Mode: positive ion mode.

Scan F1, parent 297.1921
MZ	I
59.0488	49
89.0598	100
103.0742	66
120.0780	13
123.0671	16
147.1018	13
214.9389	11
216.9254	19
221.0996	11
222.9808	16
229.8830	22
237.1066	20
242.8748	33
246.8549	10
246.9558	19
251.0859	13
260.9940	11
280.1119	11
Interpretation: C13H29O7+; most likely C13H28O7 as [M+H]+. No structure assigned. It comes off at 7.6 min.

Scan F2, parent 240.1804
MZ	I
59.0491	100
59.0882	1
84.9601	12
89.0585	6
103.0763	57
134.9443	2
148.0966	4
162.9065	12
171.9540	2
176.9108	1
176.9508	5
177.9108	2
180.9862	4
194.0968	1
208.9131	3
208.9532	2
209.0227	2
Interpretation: [M+NH4]+ of C10H22O5, probably Tetraglyme, COCCOCCOCCOCCOC. Likely class: Organooxygen compounds. A better scan would help confirm this. Estimated probability 0.86. It comes off at 7.7 min.
Chance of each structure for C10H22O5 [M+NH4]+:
Tetraglyme, COCCOCCOCCOCCOC: 0.86
other: 0.14
Peak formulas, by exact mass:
m/z 103.0763 C5H11O2+
m/z 59.0491 C3H7O+

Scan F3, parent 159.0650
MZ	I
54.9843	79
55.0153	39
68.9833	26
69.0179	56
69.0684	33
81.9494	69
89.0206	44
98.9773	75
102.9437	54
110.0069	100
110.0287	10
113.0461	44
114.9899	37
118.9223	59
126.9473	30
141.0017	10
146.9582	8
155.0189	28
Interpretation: Ion formula probably C7H11O4+. A better scan would help confirm this. Some main peaks are unassigned, so the spectrum may be mixed. It comes off at 8.5 min.

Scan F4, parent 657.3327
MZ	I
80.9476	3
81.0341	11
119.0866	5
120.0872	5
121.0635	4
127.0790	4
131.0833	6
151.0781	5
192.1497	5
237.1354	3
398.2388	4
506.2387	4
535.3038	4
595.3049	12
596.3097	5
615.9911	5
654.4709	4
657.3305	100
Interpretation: Not annotated. It comes off at 9.1 min.

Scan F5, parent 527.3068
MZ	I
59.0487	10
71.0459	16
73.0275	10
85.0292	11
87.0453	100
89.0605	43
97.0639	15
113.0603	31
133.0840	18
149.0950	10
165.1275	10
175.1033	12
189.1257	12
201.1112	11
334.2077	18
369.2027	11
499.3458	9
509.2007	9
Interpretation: Unknown. It comes off at 9.3 min.

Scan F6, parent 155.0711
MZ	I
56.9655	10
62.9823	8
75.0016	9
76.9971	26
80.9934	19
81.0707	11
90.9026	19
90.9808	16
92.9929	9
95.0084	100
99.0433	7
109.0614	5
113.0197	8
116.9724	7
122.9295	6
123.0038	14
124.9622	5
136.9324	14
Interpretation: C8H11O3+; most likely C8H10O3 as [M+H]+. No structure assigned. Some main peaks are unassigned, so the spectrum may be mixed. It comes off at 9.3 min.

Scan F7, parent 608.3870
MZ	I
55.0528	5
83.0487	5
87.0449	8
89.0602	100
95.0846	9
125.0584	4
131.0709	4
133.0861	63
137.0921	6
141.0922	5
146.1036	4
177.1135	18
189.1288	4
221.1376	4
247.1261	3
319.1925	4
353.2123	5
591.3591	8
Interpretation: [M+NH4]+ of C26H54O14, probably HO-PEG13-OH, OCCOCCOCCOCCOCCOCCOCCOCCOCCOCCOCCOCCOCCO. Likely class: Organooxygen compounds. Estimated probability 0.79. It comes off at 9.4 min.
Chance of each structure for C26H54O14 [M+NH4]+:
HO-PEG13-OH, OCCOCCOCCOCCOCCOCCOCCOCCOCCOCCOCCOCCOCCO: 0.79
other: 0.21
Peak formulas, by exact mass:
m/z 591.3591 C26H55O14+ loss of NH3
m/z 319.1925 C19H27O4+
m/z 221.1376 C10H21O5+
m/z 189.1288 C13H17O+
m/z 177.1135 C8H17O4+
m/z 141.0922 C8H13O2+
m/z 133.0861 C6H13O3+
m/z 131.0709 C6H11O3+
m/z 95.0846 C7H11+
m/z 89.0602 C4H9O2+
m/z 87.0449 C4H7O2+
m/z 83.0487 C5H7O+

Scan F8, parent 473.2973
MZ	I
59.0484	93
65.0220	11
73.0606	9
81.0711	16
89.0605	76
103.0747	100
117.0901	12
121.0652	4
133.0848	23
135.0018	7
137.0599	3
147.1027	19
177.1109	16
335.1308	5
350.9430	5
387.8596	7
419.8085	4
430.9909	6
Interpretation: Tentatively COCCOCCOCCOCCOCCOCCOCCOCCOCCOCCO (C21H44O11, [M+H]+). Likely class: Organooxygen compounds. Estimated probability 0.50. It comes off at 9.4 min.
Chance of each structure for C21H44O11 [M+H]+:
COCCOCCOCCOCCOCCOCCOCCOCCOCCOCCO: 0.50
other: 0.50
Peak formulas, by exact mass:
m/z 147.1027 C7H15O3+
m/z 121.0652 C8H9O+
m/z 117.0901 C6H13O2+
m/z 103.0747 C5H11O2+
m/z 89.0605 C4H9O2+
m/z 81.0711 C6H9+
m/z 59.0484 C3H7O+

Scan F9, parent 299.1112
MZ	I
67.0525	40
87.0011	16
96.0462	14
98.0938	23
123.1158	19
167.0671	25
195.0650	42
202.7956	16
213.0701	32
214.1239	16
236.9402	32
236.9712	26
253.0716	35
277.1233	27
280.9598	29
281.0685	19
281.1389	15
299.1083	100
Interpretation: Ion formula probably C12H20NaO7+. It comes off at 9.4 min.

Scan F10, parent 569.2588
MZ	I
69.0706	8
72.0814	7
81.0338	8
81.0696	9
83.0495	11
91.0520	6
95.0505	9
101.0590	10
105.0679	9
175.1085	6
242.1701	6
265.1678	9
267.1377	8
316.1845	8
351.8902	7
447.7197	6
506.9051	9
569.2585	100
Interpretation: Ion formula probably C23H46KO13+. Another ion of the same compound would help confirm this. It comes off at 9.5 min.

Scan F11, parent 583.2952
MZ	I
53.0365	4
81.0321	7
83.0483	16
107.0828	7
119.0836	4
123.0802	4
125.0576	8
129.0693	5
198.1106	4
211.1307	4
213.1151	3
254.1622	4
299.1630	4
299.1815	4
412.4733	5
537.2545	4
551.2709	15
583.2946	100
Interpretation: Losses from the precursor: CH4O to 551.2709, C2H6O to 537.2545. It comes off at 9.6 min.

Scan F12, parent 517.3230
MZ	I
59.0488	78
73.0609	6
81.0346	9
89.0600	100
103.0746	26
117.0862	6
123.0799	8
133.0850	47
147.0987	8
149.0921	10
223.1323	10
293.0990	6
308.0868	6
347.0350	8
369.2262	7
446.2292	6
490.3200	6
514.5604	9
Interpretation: Tentatively COCCOCCOCCOCCOCCOCCOCCOCCOCCOCCOCCO (C23H48O12, [M+H]+). Likely class: Organooxygen compounds. Estimated probability 0.59. It comes off at 9.7 min.
Chance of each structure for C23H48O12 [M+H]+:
COCCOCCOCCOCCOCCOCCOCCOCCOCCOCCOCCO: 0.59
other: 0.41
Peak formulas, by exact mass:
m/z 369.2262 C20H33O6+
m/z 223.1323 C13H19O3+
m/z 133.0850 C6H13O3+
m/z 123.0799 C8H11O+
m/z 103.0746 C5H11O2+
m/z 89.0600 C4H9O2+
m/z 81.0346 C5H5O+
m/z 59.0488 C3H7O+

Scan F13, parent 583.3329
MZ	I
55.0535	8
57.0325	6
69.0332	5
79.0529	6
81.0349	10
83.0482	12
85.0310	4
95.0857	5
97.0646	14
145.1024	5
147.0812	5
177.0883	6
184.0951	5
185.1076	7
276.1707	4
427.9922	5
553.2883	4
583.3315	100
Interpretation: Unassigned. It comes off at 9.8 min.

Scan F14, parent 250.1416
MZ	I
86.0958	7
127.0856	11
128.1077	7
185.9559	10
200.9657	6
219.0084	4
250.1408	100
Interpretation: Composition C12H21NNaO3+; not identified further. Another ion of the same compound would help confirm this. It comes off at 9.9 min.

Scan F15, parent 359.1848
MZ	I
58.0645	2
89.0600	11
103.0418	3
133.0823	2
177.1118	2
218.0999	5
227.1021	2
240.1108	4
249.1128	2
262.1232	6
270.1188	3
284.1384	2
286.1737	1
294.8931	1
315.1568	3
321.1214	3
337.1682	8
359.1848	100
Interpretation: Unknown. It comes off at 9.9 min.

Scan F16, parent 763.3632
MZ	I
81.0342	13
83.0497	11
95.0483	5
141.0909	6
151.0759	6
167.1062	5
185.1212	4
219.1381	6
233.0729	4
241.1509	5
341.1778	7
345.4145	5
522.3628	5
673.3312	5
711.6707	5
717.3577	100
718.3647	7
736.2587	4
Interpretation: Losses from the precursor: CH2O2 to 717.3577. It comes off at 9.9 min.

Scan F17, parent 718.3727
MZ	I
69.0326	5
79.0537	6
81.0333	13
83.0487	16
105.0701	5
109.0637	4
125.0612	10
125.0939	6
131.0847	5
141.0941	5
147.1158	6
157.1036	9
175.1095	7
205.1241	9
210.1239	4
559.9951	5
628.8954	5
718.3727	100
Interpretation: Unknown. It comes off at 9.9 min.

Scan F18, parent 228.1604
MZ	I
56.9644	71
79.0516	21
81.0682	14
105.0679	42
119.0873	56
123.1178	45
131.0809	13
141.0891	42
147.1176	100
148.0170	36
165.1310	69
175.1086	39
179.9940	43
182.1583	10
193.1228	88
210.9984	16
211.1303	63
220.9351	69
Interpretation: Composition C12H22NO3+; not identified further. Some main peaks are unassigned, so the spectrum may be mixed. It comes off at 9.9 min.

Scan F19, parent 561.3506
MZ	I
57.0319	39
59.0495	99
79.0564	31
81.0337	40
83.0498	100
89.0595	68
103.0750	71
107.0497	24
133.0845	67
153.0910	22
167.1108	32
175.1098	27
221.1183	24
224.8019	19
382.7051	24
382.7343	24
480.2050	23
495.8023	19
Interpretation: C25H53O13+; most likely C25H52O13 as [M+H]+. No structure assigned. It comes off at 10.0 min.

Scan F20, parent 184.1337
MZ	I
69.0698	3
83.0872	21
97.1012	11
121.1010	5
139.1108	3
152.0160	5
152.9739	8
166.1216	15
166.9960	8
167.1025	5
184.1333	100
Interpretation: C10H18NO2+; most likely C10H17NO2 as [M+H]+. No structure assigned. It comes off at 10.0 min.

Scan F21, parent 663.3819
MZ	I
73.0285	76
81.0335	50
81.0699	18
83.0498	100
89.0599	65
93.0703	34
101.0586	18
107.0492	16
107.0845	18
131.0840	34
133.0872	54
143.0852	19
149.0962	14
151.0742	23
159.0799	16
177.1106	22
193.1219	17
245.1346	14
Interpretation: Not annotated. It comes off at 10.2 min.

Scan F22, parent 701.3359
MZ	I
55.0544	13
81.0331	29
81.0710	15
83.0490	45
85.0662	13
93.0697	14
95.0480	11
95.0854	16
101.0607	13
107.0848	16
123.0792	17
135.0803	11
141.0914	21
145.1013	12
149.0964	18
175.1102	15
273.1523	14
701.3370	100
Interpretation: No confident match or formula. It comes off at 10.2 min.

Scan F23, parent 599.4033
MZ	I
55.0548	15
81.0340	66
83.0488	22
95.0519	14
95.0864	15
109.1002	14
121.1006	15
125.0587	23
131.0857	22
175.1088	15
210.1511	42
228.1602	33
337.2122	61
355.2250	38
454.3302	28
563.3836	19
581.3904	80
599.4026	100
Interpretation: C30H55N4O8+; most likely C30H54N4O8 as [M+H]+. No structure assigned. A better scan would help confirm this. Estimated probability 0.91. It comes off at 10.5 min.
Chance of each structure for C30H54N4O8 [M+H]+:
O=C(O)CCCCC(=O)NCCCCCCNC(=O)CCCCC(=O)NCCCCCCNC(=O)CCCCC(=O)O (in silico): 0.11
O=C(O)CCCCCNC(=O)CCCCCNC(=O)CCCCCNC(=O)CCCCCNC(=O)CCCCC(=O)O: 0.05
O=C(O)CCCCCNC(=O)CCCCCNC(=O)CCCCC(=O)NCCCCCC(=O)NCCCCCC(=O)O: 0.03
other: 0.81
Peak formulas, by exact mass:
m/z 599.4026 precursor
m/z 581.3904 C30H53N4O7+ loss of H2O
m/z 563.3836 C30H51N4O6+ loss of 2 H2O
m/z 355.2250 C18H31N2O5+
m/z 337.2122 C18H29N2O4+
m/z 228.1602 C12H22NO3+
m/z 175.1088 C7H15N2O3+
m/z 131.0857 C10H11+
m/z 121.1006 C9H13+
m/z 109.1002 C8H13+
m/z 95.0864 C7H11+
m/z 83.0488 C5H7O+
m/z 81.0340 C5H5O+
m/z 55.0548 C4H7+

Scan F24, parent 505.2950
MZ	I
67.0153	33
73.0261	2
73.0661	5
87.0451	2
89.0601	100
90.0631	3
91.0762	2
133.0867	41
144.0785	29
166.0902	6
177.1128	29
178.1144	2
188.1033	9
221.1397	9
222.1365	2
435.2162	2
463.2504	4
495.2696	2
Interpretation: Not annotated. It comes off at 11.0 min.

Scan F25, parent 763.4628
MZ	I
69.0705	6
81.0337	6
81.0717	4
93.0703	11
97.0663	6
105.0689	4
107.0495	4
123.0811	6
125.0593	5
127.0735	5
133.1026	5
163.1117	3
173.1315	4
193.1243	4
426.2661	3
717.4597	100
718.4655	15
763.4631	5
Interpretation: Losses from the precursor: CH2O2 to 717.4597. It comes off at 11.1 min.

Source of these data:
Organism: Mus musculus
Acquired on: 6545 Q-TOF LC/MS
Latitude and longitude as deposited: 40.00 N, 83.02 W
Health: healthy
Treatment: untreated control
Material: bronchoalveolar lavage fluid
Extract: chloroform-methanol-water (1:3:1)
Dataset: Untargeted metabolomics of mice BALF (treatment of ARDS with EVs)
